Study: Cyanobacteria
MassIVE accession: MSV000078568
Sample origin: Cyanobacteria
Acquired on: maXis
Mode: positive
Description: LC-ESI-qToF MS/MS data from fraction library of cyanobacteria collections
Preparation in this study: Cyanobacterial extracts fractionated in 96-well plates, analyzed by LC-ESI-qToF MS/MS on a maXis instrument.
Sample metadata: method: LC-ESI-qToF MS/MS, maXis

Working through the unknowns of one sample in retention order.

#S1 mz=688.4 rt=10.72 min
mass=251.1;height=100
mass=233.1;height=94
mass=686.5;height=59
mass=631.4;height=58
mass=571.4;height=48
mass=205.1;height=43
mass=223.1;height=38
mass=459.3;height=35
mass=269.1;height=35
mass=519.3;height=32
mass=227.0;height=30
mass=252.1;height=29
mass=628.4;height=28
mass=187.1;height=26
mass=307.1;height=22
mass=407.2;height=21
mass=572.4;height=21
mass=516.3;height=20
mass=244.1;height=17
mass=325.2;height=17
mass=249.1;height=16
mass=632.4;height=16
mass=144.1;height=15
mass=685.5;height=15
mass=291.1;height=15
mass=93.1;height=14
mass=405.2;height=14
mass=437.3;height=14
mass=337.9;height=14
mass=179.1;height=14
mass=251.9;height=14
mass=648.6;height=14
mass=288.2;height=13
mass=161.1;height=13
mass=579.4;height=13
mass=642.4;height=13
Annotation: Ion formula probably C35H62NO12+.

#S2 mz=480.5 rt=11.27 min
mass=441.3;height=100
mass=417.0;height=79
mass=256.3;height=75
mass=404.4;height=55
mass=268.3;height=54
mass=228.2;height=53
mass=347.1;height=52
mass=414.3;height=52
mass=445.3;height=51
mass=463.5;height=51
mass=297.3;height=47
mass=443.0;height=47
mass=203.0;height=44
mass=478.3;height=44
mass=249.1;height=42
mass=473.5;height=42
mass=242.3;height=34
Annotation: Ion formula probably C32H66NO+. A better scan would help confirm this.

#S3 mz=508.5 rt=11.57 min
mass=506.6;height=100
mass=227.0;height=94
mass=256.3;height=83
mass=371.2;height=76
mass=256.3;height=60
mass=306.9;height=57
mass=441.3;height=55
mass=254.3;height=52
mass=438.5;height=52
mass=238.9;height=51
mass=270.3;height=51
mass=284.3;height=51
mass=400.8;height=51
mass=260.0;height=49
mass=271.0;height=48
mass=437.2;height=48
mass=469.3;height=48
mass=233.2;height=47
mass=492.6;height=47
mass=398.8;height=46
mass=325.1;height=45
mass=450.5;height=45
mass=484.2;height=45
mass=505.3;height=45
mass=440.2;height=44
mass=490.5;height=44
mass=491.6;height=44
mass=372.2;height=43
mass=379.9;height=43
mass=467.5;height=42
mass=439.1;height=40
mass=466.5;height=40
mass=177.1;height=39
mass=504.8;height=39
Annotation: Ion formula probably C34H70NO+. A better scan would help confirm this.

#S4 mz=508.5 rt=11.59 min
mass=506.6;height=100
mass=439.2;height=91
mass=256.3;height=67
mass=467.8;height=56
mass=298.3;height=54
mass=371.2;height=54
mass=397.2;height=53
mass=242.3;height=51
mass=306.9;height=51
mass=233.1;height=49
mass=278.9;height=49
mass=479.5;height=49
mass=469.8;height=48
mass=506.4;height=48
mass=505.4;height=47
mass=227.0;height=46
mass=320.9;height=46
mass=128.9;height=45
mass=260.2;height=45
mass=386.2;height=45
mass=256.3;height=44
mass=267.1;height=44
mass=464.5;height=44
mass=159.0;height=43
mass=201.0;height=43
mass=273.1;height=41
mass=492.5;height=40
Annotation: Ion formula probably C34H70NO+. A better scan would help confirm this.

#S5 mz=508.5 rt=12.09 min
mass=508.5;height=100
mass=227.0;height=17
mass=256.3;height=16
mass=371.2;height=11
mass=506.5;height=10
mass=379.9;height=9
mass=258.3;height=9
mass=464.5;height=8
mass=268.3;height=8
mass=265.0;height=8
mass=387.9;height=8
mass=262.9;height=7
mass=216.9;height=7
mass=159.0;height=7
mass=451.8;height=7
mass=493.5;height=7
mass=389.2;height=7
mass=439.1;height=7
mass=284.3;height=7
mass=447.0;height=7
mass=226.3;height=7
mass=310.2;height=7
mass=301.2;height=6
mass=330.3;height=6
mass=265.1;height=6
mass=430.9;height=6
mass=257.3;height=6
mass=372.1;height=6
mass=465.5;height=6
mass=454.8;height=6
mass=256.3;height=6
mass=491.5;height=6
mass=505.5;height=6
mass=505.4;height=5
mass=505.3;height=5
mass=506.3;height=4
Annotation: Ion formula probably C34H70NO+. A better scan would help confirm this.

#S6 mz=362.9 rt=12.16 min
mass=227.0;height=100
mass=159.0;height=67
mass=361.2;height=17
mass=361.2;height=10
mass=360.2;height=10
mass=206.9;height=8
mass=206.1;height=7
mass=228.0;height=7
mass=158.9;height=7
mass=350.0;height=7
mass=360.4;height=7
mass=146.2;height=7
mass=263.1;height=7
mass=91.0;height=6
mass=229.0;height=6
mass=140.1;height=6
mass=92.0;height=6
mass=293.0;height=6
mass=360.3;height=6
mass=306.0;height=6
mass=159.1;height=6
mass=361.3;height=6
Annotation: Reads as inorganic or metal-containing ion.
